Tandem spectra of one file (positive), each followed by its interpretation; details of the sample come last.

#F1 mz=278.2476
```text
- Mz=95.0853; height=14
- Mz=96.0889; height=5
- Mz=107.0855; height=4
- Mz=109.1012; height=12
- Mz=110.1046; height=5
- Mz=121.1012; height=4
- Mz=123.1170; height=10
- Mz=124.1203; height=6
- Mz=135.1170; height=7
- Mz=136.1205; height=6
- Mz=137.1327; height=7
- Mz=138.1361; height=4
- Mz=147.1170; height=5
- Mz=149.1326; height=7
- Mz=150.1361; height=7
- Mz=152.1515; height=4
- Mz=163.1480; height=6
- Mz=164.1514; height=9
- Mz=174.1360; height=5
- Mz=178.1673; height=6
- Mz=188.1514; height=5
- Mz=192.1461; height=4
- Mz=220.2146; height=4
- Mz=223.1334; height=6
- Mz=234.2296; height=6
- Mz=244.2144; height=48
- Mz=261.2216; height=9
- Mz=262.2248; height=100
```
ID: Ion formula C18H32NO+; adduct and structure open. A better scan would help confirm this. Much of the strong signal is not assigned to this ion. Eluted at 708 s.

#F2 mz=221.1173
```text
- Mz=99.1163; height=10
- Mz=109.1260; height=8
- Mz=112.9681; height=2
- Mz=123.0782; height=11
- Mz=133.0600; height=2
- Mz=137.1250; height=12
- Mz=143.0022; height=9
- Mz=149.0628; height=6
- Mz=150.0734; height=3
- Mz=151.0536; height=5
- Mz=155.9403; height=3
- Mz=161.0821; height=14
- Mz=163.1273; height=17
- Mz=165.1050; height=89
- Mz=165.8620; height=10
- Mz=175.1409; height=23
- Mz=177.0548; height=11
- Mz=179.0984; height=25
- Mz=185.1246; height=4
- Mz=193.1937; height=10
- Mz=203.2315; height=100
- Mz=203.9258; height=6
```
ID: Tentative composition C13H17O3+. A better scan would help confirm this. Much of the strong signal is not assigned to this ion. Eluted at 691 s.

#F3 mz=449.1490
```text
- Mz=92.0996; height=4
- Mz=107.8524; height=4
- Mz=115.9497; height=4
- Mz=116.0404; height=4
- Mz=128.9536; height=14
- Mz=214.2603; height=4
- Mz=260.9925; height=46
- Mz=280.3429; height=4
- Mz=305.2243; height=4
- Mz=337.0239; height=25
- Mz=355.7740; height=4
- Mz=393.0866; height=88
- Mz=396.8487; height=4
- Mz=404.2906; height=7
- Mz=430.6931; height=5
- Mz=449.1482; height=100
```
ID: Tentative formulas, best first: C20H25N4O6S+ 0.08. Mass differences fit C4H8 to 393.0866. Eluted at 696 s.

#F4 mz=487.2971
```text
- Mz=319.1093; height=18; assignment=C17H20O4P+
- Mz=375.1720; height=100; assignment=C21H28O4P+
- Mz=431.2344; height=13; assignment=C25H36O4P+ (loss of C4H8)
```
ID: Tentatively CC(C)(C)c1cc2c(c(C(C)(C)C)c1)OP(=O)(O)Oc1c(cc(C(C)(C)C)cc1C(C)(C)C)C2 (C29H43O4P, [M+H]+). Class: Organic phosphoric acids and derivatives. Eluted at 701 s.
Structure candidates for C29H43O4P [M+H]+, most likely first: CC(C)(C)c1cc2c(c(C(C)(C)C)c1)OP(=O)(O)Oc1c(cc(C(C)(C)C)cc1C(C)(C)C)C2: 0.53; CC(C)(C)c1ccc2c(C(C)(C)C)c1Cc1c(C(C)(C)C)ccc(c1C(C)(C)C)OP(=O)(O)O2: 0.04; COP1(=O)Oc2c(cc(C(C)(C)C)cc2C(C)(C)C)-c2cc(C(C)(C)C)cc(C(C)(C)C)c2O1: 0.04; CC(C)(C)c1cc2c(c(C(C)(C)C)c1)Cc1c(cc(C(C)(C)C)cc1C(C)(C)C)OP(=O)(O)O2: 0.04; something else: 0.35

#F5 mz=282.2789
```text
- Mz=95.0853; height=10; assignment=C7H11+
- Mz=97.1010; height=12; assignment=C7H13+
- Mz=100.0756; height=6; assignment=C5H10NO+
- Mz=109.1012; height=8; assignment=C8H13+
- Mz=111.0804; height=5; assignment=C7H11O+
- Mz=111.1168; height=10; assignment=C8H15+
- Mz=114.0913; height=11; assignment=C6H12NO+
- Mz=121.1011; height=8; assignment=C9H13+
- Mz=123.1168; height=5; assignment=C9H15+
- Mz=125.0962; height=5; assignment=C8H13O+
- Mz=125.1325; height=4; assignment=C9H17+
- Mz=128.1071; height=9; assignment=C7H14NO+
- Mz=135.1170; height=13; assignment=C10H15+
- Mz=139.1118; height=5; assignment=C9H15O+
- Mz=142.1228; height=7; assignment=C8H16NO+
- Mz=149.1326; height=11; assignment=C11H17+
- Mz=153.1276; height=4; assignment=C10H17O+
- Mz=156.1383; height=5; assignment=C9H18NO+
- Mz=163.1482; height=7
- Mz=170.1541; height=4; assignment=C10H20NO+
- Mz=177.1640; height=6
- Mz=184.1698; height=4; assignment=C11H22NO+ (loss of C7H14)
- Mz=191.1795; height=4
- Mz=198.1854; height=4; assignment=C12H24NO+ (loss of C6H12)
- Mz=212.2009; height=3; assignment=C13H26NO+ (loss of C5H10)
- Mz=247.2428; height=33; assignment=C18H31+ (loss of H2O + NH3)
- Mz=265.2534; height=29; assignment=C18H33O+ (loss of NH3)
- Mz=282.2795; height=100; assignment=C18H36NO+ precursor
```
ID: Tentatively the lipid FA 18:1 amide (C18H35NO, [M+H]+). Eluted at 709 s.

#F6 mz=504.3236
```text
- Mz=128.9536; height=6
- Mz=164.9210; height=4
- Mz=319.1094; height=6; assignment=C17H20O4P+
- Mz=375.1721; height=100; assignment=C21H28O4P+
- Mz=431.2345; height=66; assignment=C25H36O4P+ (loss of C4H11N)
- Mz=487.2969; height=19; assignment=C29H44O4P+ (loss of NH3)
```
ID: Tentative composition C29H47NO4P+. Eluted at 698 s.
Structure candidates for C29H43O4P [M+NH4]+, most likely first: CC(C)(C)c1cc2c(c(C(C)(C)C)c1)OP(=O)(O)Oc1c(cc(C(C)(C)C)cc1C(C)(C)C)C2: 0.47; something else: 0.53

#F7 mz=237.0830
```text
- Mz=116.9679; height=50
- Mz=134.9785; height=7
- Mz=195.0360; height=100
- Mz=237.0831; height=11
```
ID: Likely calcium adduct ion: CaC8H21O3S+. Eluted at 687 s.

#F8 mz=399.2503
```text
- Mz=98.9840; height=32; assignment=H4O4P+
- Mz=101.0962; height=25; assignment=C6H13O+ (*CCOCCCC)
- Mz=120.8481; height=5
- Mz=124.9997; height=14; assignment=C2H6O4P+
- Mz=128.9529; height=7
- Mz=138.8335; height=5
- Mz=143.0105; height=45; assignment=C2H8O5P+
- Mz=154.1344; height=6
- Mz=199.0731; height=100; assignment=C6H16O5P+
- Mz=299.1630; height=8
- Mz=399.2454; height=55
```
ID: [M+H]+ of C18H39O7P, probably Tri(butoxyethyl)phosphate, CCCCOCCOP(=O)(OCCOCCCC)OCCOCCCC. Eluted at 686 s.
Structure candidates for C18H39O7P [M+H]+, most likely first: Tri(butoxyethyl)phosphate, CCCCOCCOP(=O)(OCCOCCCC)OCCOCCCC: 0.88; something else: 0.12

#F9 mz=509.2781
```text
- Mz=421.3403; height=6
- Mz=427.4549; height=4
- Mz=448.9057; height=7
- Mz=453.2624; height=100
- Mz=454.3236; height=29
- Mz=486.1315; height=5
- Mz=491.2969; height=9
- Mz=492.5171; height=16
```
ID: Tentative composition C29H43NaO4P+. This ion alone may not settle the call. Eluted at 719 s.

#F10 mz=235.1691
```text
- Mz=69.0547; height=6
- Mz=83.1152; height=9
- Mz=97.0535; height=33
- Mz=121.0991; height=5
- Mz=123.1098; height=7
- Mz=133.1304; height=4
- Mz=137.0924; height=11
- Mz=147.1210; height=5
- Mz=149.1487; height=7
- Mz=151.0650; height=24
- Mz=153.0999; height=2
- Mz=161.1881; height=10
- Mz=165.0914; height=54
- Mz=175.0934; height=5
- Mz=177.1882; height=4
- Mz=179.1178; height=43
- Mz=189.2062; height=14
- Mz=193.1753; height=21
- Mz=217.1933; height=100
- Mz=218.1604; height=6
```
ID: Ion formula C15H23O2+; adduct and structure open. A better scan would help confirm this. Much of the strong signal is not assigned to this ion. Eluted at 721 s.

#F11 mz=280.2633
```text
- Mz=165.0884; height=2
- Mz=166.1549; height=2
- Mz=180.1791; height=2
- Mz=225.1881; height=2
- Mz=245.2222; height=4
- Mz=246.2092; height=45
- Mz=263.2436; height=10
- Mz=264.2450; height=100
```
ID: Ion formula C18H34NO+; adduct and structure open. A better scan would help confirm this. Eluted at 728 s.

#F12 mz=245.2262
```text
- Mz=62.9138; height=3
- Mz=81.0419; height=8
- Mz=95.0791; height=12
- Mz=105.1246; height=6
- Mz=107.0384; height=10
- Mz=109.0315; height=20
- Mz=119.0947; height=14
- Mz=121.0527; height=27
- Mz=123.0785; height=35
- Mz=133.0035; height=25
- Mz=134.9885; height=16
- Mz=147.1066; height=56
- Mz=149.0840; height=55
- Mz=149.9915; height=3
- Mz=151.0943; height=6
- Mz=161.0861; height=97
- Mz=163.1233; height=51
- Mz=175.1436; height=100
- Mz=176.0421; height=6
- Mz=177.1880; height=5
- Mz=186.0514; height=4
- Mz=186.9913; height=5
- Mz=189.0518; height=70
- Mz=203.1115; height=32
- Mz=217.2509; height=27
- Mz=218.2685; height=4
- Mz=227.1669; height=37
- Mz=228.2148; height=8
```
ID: Ion formula C18H29+; adduct and structure open. A better scan would help confirm this. Much of the strong signal is not assigned to this ion. Eluted at 723 s.

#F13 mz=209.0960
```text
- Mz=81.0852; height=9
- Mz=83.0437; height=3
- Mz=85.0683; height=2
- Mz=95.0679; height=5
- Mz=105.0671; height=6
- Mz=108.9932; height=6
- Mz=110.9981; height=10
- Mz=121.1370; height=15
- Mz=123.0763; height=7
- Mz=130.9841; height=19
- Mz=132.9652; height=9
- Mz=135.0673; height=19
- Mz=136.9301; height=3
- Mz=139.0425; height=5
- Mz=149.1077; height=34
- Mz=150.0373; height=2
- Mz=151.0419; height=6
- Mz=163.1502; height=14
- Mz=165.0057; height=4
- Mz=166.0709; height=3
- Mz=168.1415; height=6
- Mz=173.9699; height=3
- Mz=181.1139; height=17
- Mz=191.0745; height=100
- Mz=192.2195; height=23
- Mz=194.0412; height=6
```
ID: Ion formula C15H13O+; adduct and structure open. A better scan would help confirm this. Much of the strong signal is not assigned to this ion. Eluted at 686 s.

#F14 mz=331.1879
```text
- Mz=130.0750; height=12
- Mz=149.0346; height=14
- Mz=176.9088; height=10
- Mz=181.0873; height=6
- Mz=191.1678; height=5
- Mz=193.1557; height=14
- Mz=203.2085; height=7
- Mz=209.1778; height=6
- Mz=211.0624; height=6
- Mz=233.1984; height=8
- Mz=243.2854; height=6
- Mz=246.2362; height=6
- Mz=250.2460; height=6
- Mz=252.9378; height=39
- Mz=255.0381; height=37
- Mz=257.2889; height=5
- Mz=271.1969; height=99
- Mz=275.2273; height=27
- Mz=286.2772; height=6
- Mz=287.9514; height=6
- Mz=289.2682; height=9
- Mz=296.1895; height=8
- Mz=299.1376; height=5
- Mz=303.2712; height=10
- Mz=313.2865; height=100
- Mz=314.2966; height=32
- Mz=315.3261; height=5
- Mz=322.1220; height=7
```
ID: Tentative composition C18H28NaO4+. Much of the strong signal is not assigned to this ion. Eluted at 695 s.

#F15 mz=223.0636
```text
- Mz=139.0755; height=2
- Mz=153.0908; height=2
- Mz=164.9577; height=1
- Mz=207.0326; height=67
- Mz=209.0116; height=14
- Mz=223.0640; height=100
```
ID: Reads as siloxane background ion. Eluted at 724 s.

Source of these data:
Source: Homo sapiens
Mass spectrometer: LTQ Orbitrap Velos
Study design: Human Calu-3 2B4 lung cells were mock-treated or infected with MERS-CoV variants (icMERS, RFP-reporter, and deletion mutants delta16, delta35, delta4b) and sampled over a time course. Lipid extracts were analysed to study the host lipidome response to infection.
Treatment: MERS-CoV expressing RFP infection
Time: 7 hours
Material: Calu-3 2B4 cells
Method: lipidomics, positive mode
Dataset: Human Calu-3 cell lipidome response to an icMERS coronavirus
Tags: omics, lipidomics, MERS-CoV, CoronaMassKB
